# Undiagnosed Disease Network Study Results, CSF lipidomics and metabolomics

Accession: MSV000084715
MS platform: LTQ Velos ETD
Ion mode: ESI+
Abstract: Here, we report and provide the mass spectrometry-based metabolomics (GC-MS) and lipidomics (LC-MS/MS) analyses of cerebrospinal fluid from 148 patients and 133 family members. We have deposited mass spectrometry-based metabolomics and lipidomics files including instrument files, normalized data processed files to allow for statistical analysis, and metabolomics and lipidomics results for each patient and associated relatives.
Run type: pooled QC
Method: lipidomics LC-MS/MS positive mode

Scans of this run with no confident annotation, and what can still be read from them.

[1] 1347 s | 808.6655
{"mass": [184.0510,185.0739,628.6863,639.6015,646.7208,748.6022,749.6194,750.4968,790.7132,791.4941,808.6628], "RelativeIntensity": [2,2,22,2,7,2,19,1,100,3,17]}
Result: Best ion formula, uncertain: C48H90NO8+. This scan alone may not settle the call. Much of the strong signal is not assigned to this ion.

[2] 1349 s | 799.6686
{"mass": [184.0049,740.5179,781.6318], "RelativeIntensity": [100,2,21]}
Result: Composition C46H92N2O6P+; not identified further. This scan alone may not settle the call.

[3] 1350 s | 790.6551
{"mass": [184.0735,250.2533,252.2690,262.2533,264.2688,280.2639,282.2794,598.5930,610.5927,612.6080,628.6035,790.6568], "RelativeIntensity": [6,11,4,100,36,11,4,1,4,6,4,1], "label": ["","C17H32N+","","C18H32N+","C18H34N+","C18H34NO+","C18H36NO+","","","C42H78NO+","","C48H88NO7+ precursor"]}
Result: A weak lead: HexCer 42:3;O2, C48H89NO8, [M+H-H2O]+.

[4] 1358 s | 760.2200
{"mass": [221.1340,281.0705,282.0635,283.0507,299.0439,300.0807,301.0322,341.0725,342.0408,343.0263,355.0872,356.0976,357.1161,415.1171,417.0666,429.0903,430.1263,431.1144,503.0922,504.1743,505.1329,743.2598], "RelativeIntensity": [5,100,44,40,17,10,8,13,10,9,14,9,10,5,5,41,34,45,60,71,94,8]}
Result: Likely siloxane background ion. This scan alone may not settle the call.

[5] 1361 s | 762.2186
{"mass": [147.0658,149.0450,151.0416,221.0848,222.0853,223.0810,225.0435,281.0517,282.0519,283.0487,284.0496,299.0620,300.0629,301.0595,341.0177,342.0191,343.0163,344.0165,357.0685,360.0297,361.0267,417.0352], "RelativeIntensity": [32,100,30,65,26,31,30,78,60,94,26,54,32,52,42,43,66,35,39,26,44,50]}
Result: Low-mass fragments fit 149.0450 C5H9O5+, 147.0658 C6H11O4+.

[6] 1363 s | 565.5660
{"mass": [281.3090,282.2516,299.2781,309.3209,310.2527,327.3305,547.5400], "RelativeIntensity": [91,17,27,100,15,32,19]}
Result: Composition C36H73N2O2+; not identified further. This scan alone may not settle the call. Much of the strong signal is not assigned to this ion.

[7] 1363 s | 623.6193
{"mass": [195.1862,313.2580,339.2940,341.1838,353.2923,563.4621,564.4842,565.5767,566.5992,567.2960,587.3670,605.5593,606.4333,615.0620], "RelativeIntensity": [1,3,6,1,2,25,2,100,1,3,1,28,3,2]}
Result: Likely inorganic or metal-containing ion. This scan alone may not settle the call.

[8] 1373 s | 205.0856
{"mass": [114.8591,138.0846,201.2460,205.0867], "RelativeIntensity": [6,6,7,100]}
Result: Best ion formula, uncertain: C12H13O3+.

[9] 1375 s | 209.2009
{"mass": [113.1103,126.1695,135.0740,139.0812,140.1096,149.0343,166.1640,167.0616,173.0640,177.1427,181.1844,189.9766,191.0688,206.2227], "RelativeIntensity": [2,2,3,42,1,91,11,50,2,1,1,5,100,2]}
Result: Composition C13H25N2+; not identified further. This scan alone may not settle the call. Much of the strong signal is not assigned to this ion.

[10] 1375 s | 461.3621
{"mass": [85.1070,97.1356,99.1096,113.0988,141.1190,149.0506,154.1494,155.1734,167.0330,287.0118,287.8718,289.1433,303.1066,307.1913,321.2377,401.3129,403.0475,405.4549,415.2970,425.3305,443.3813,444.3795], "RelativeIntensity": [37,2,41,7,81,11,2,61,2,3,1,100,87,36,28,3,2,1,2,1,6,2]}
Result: Composition C29H49O4+; not identified further. This scan alone may not settle the call. Much of the strong signal is not assigned to this ion.

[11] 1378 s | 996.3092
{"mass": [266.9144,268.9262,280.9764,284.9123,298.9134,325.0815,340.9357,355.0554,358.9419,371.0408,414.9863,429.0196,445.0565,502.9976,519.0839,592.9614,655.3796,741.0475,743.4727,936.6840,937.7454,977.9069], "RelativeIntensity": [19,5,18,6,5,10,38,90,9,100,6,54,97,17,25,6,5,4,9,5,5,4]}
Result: Likely siloxane background ion. This scan alone may not settle the call.

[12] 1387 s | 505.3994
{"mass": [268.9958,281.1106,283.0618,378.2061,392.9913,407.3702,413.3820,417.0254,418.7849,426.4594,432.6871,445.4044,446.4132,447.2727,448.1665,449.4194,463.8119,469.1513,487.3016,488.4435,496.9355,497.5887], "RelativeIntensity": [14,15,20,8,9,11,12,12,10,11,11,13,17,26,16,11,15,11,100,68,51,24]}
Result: Best ion formula, uncertain: C30H53N2O4+. This scan alone may not settle the call.

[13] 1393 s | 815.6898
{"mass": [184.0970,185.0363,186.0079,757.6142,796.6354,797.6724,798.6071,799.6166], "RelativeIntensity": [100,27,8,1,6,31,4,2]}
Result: A weak lead: SM 42:2;O2, C47H93N2O6P, [M+H]+. What was isolated is the M+2 isotope of that ion.

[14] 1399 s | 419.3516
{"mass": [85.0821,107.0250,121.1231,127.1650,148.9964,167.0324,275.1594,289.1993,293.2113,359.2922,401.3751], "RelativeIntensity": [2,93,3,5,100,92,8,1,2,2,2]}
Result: Best ion formula, uncertain: C27H47O3+. This scan alone may not settle the call. Much of the strong signal is not assigned to this ion.

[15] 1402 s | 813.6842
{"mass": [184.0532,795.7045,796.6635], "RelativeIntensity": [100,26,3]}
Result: A weak lead: SM 42:2;O2, C47H93N2O6P, [M+H]+. This scan alone may not settle the call.
